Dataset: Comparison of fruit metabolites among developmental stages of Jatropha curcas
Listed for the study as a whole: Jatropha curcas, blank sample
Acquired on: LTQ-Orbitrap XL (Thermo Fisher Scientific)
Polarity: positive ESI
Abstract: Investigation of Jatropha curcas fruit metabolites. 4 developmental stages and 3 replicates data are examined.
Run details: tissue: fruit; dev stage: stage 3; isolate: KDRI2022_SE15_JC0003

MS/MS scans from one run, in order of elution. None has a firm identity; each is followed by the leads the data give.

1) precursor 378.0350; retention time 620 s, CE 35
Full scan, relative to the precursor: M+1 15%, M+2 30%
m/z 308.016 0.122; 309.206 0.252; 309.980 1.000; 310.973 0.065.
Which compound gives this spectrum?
Reads as inorganic or metal-containing ion. (p = 0.80)

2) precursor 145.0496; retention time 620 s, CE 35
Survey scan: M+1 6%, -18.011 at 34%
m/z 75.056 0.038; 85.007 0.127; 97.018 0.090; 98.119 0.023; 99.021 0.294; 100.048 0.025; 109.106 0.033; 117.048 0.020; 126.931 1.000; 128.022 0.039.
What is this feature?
Best ion formula, uncertain: C6H9O4+. A better scan would help confirm this. Much of the strong signal is not assigned to this ion.

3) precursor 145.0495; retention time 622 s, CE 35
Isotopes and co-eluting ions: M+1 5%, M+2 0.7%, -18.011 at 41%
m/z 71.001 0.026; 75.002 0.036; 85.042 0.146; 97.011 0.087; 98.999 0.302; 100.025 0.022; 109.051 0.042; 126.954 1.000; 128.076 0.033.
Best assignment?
Best ion formula, uncertain: C6H9O4+. A better scan would help confirm this. Much of the strong signal is not assigned to this ion.

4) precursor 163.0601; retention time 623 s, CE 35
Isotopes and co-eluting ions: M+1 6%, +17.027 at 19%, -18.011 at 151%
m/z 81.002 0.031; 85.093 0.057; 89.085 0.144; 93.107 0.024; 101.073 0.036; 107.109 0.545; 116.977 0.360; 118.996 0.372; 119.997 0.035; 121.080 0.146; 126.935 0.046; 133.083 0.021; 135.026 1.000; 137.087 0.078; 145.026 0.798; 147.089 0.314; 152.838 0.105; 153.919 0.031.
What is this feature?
Best ion formula, uncertain: C6H11O5+. This ion alone may not settle the call. Much of the strong signal is not assigned to this ion.

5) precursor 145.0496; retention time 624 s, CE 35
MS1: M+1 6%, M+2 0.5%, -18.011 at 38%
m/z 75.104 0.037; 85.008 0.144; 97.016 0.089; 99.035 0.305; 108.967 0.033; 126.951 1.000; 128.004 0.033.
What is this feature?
Best ion formula, uncertain: C6H9O4+. Much of the strong signal is not assigned to this ion.

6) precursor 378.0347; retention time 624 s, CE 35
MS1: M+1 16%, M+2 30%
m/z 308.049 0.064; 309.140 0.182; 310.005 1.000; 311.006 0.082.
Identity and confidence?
Reads as inorganic or metal-containing ion. A better scan would help confirm this. (p = 0.78)

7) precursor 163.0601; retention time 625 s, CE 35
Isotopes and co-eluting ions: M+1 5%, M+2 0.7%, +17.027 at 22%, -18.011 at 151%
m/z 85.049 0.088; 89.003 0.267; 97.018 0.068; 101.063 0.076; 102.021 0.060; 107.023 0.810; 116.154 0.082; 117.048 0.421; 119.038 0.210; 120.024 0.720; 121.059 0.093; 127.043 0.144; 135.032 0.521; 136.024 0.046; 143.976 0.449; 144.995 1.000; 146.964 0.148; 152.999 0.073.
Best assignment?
Best ion formula, uncertain: C6H11O5+. This ion alone may not settle the call. Much of the strong signal is not assigned to this ion.

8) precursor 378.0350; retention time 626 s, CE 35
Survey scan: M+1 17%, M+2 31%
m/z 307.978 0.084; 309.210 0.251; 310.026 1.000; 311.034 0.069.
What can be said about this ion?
Reads as inorganic or metal-containing ion. A better scan would help confirm this. (p = 0.78)

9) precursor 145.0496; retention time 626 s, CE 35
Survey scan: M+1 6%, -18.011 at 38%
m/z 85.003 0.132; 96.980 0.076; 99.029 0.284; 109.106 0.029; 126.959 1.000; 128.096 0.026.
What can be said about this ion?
Best ion formula, uncertain: C6H9O4+. A better scan would help confirm this. Much of the strong signal is not assigned to this ion.

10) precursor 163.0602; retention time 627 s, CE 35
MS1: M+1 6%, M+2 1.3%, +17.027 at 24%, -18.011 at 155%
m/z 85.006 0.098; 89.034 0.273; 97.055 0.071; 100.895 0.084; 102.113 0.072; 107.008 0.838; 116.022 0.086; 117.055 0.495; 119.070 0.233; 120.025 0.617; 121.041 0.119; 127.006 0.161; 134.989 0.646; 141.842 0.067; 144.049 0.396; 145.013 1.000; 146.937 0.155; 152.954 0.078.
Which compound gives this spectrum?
The ion is C6H11O5+. This ion alone may not settle the call. Much of the strong signal is not assigned to this ion.

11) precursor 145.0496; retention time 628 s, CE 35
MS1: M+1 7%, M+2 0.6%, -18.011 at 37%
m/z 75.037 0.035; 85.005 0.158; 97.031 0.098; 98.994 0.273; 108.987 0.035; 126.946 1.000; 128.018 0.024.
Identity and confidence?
Best ion formula, uncertain: C6H9O4+. A better scan would help confirm this. Much of the strong signal is not assigned to this ion.

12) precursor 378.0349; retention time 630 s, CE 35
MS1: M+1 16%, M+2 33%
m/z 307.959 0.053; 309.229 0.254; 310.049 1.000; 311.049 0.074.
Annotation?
Reads as inorganic or metal-containing ion. A better scan would help confirm this. (p = 0.78)

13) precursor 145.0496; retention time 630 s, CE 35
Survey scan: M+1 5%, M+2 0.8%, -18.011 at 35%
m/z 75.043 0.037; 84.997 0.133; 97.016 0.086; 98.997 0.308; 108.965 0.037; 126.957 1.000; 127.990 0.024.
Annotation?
Best ion formula, uncertain: C6H9O4+. A better scan would help confirm this. Much of the strong signal is not assigned to this ion.

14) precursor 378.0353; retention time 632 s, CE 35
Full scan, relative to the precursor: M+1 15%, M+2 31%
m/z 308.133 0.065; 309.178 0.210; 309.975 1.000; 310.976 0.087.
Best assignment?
Reads as inorganic or metal-containing ion. A better scan would help confirm this. (p = 0.78)

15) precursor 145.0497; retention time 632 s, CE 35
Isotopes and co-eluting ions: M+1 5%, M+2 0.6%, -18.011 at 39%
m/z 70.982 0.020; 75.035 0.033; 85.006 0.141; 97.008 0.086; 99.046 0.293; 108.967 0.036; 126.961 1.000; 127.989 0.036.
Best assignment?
Best ion formula, uncertain: C6H9O4+. A better scan would help confirm this. Much of the strong signal is not assigned to this ion.

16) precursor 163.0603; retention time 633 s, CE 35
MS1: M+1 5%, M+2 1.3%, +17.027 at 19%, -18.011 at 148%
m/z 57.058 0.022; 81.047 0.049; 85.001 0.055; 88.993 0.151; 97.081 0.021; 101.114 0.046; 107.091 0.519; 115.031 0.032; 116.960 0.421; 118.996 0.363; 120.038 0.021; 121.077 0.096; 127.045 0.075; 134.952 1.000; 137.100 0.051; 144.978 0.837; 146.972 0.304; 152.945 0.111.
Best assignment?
Best ion formula, uncertain: C6H11O5+. A better scan would help confirm this. Much of the strong signal is not assigned to this ion.

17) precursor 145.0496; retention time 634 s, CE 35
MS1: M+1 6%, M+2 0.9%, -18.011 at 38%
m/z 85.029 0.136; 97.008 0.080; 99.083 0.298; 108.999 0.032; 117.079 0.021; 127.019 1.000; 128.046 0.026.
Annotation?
Best ion formula, uncertain: C6H9O4+. A better scan would help confirm this. Much of the strong signal is not assigned to this ion.

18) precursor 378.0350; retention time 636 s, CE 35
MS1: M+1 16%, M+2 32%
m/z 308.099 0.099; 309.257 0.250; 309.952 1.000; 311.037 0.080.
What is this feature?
Reads as inorganic or metal-containing ion. A better scan would help confirm this. (p = 0.78)

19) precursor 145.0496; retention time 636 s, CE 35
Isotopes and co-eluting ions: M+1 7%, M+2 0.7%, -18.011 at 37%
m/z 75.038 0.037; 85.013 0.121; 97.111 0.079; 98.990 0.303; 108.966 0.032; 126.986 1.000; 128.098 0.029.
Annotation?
Best ion formula, uncertain: C6H9O4+. Much of the strong signal is not assigned to this ion.

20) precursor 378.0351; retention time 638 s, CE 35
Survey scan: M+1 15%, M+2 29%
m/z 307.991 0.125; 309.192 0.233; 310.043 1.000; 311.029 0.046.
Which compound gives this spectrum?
Reads as inorganic or metal-containing ion. A better scan would help confirm this. (p = 0.78)

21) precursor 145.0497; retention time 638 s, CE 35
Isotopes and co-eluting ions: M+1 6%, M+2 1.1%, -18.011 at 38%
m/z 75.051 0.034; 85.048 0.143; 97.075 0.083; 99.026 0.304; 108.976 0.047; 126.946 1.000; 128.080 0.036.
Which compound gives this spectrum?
Best ion formula, uncertain: C6H9O4+. A better scan would help confirm this. Much of the strong signal is not assigned to this ion.

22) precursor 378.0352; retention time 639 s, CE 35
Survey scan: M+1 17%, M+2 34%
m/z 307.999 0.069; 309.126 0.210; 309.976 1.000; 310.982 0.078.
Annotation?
Reads as inorganic or metal-containing ion. A better scan would help confirm this. (p = 0.78)

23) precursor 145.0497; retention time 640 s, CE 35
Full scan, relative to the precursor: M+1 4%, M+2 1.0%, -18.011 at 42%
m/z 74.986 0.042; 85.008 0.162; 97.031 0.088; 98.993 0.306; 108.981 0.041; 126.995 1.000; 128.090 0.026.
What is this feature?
Best ion formula, uncertain: C6H9O4+. A better scan would help confirm this. Much of the strong signal is not assigned to this ion.

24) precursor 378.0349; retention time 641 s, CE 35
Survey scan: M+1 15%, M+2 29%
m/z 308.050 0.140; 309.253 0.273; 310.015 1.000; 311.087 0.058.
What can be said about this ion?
Reads as inorganic or metal-containing ion. A better scan would help confirm this. (p = 0.78)

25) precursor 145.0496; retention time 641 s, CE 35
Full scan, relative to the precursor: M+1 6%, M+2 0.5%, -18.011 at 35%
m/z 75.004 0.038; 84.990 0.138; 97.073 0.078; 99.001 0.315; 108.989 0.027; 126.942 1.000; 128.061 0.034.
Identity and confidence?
Best ion formula, uncertain: C6H9O4+. A better scan would help confirm this. Much of the strong signal is not assigned to this ion.
